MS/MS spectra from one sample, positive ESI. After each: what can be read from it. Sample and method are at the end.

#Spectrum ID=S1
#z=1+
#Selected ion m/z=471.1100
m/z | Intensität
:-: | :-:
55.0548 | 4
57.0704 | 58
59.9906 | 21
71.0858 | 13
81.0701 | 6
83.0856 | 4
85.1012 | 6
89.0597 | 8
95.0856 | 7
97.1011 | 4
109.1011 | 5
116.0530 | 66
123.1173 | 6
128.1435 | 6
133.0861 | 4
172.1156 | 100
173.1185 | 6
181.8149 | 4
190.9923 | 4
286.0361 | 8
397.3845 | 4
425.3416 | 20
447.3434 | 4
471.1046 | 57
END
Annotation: Low-mass fragments fit 95.0856 C7H11+, 89.0597 C4H9O2+, 85.1012 C6H13+, 71.0858 C5H11+, 57.0704 C4H9+. Ranked ion formulas (unconfirmed): C16H27N2O10S2+, score 0.20. Observed at 5.4 min.

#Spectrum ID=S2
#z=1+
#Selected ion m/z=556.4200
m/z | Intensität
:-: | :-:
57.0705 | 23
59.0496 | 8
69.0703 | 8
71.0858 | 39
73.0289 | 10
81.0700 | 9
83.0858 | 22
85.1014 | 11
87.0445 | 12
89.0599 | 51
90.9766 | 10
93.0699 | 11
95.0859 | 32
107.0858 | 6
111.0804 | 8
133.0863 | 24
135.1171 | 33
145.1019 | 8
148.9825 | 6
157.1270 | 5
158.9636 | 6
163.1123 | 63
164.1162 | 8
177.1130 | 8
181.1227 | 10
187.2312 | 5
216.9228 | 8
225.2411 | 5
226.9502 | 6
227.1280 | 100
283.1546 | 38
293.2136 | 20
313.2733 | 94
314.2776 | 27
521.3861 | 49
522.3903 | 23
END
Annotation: Composition C31H58NO7+; not identified further. A better scan would help confirm this. Estimated probability 0.97. Observed at 5.4 min.

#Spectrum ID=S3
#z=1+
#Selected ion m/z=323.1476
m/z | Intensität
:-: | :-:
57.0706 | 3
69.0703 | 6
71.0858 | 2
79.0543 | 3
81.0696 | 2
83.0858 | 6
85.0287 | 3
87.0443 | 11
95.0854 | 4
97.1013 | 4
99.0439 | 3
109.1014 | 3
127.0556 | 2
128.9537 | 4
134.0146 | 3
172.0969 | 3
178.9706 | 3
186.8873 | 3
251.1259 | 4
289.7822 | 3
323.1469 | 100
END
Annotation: Tentative composition C15H24NaO6+. A better scan would help confirm this. Estimated probability 0.74. Observed at 5.5 min.

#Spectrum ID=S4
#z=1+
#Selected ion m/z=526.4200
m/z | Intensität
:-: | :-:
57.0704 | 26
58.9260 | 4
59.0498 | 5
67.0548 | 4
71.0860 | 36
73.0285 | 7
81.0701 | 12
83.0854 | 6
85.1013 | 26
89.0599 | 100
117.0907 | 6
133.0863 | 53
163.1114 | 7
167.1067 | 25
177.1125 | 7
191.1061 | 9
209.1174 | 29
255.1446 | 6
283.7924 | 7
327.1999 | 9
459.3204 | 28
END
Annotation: Low-mass fragments fit 133.0863 C6H13O3+, 89.0599 C4H9O2+, 85.1013 C6H13+, 71.0860 C5H11+, 57.0704 C4H9+. Observed at 5.5 min.

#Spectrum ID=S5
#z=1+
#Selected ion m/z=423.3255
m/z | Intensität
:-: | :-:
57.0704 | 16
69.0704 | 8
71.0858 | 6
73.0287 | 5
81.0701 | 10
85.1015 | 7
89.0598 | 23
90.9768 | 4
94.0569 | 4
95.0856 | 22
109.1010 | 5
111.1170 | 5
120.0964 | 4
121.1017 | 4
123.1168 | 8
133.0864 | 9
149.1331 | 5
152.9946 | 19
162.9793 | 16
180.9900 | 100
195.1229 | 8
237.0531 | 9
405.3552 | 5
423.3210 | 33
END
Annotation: Tentative composition C29H43O2+. Another ion of the same compound would help confirm this. Observed at 5.5 min.

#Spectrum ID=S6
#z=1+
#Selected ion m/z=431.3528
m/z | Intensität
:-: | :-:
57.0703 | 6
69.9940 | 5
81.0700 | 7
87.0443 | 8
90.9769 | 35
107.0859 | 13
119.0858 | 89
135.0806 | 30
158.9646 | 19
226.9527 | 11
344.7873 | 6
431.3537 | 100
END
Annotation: Tentative composition C28H47O3+. Estimated probability 0.50. Observed at 5.5 min.

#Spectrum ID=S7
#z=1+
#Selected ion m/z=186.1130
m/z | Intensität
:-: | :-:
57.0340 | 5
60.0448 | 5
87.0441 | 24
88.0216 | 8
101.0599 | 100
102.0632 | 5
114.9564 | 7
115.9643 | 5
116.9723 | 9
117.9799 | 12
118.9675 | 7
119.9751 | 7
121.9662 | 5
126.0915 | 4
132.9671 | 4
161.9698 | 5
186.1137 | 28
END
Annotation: Tentative composition C9H16NO3+. Estimated probability 0.63. Observed at 5.5 min.

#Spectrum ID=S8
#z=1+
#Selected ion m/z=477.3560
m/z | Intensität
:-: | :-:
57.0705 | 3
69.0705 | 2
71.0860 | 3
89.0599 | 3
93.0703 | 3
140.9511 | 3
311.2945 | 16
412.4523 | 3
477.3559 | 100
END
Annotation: Tentative composition C27H50NaO5+. A better scan would help confirm this. Estimated probability 0.90. Observed at 5.5 min.

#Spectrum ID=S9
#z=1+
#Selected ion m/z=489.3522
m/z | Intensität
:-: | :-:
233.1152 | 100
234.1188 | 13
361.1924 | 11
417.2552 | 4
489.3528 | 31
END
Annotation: Likely formula C28H50O5 ([M+Na]+, ion C28H50NaO5+). Estimated probability 0.90. Observed at 5.6 min.

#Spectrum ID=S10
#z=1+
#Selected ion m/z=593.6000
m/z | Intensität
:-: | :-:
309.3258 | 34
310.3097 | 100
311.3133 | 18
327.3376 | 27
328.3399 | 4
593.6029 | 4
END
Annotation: Likely CCCCCCCCCCCCCCCCCC(=O)NCCNC(=O)CCCCCCCCCCCCCCCCC or a close isomer (C38H76N2O2, [M+H]+). Class: Fatty Acyls. Estimated probability 0.75. Observed at 5.7 min.
Possible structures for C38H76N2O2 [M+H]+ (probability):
- CCCCCCCCCCCCCCCCCC(=O)NCCNC(=O)CCCCCCCCCCCCCCCCC: 75%
- other: 25%

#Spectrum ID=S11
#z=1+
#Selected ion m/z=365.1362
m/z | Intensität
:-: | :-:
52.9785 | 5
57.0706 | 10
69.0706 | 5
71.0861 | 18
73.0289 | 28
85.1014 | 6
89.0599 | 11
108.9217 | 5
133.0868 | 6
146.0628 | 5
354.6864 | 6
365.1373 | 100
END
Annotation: [M+Na]+ of C20H22O5; best candidate, uncertain: Di(propylene glycol) dibenzoate, CC(COCC(C)OC(=O)c1ccccc1)OC(=O)c1ccccc1. Class: Benzene and substituted derivatives. Another ion of the same compound would help confirm this. Estimated probability 0.55. Observed at 5.7 min.

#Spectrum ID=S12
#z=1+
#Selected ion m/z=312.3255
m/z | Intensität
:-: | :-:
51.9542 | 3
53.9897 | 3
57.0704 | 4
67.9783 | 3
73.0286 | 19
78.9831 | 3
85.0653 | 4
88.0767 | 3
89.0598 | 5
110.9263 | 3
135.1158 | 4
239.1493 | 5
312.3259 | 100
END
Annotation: Composition C20H42NO+; not identified further. A better scan would help confirm this. Observed at 5.7 min.

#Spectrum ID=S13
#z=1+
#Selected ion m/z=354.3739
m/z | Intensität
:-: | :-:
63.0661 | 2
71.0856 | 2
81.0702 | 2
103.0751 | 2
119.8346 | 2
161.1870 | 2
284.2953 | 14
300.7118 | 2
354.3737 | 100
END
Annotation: Peaks explained: 284.2953 C18H38NO+, 81.0702 C6H9+, 71.0856 C5H11+. Tentative composition C23H48NO+. Estimated probability 0.64. Observed at 5.8 min.
Possible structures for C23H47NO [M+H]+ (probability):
- N-pentan-3-yloctadecanamide, CCCCCCCCCCCCCCCCCC(=O)NC(CC)CC: 11%
- other: 89%

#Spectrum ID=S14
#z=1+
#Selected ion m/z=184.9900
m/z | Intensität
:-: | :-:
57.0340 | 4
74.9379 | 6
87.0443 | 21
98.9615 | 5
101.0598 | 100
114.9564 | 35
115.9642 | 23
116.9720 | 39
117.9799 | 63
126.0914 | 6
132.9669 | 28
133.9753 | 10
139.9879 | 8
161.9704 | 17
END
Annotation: Reads as inorganic or metal-containing ion. Estimated probability 0.80. Observed at 5.9 min.

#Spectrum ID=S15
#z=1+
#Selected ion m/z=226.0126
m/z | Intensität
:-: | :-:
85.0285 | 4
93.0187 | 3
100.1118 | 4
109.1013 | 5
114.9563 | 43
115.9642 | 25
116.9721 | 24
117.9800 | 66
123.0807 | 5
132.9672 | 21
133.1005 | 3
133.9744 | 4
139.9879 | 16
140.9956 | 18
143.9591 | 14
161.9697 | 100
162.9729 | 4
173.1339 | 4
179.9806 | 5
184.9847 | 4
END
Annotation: Reads as inorganic or metal-containing ion. Estimated probability 0.80. Observed at 5.9 min.

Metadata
Species: Homo sapiens
MS platform: Q Exactive
This injection: material: oral cavity swab; extract: ethanol-water (9:1); method: C18 reverse phase, positive ESI, Q Exactive; time: day 3
Keywords: SEED, untargeted metabolomics, fecal
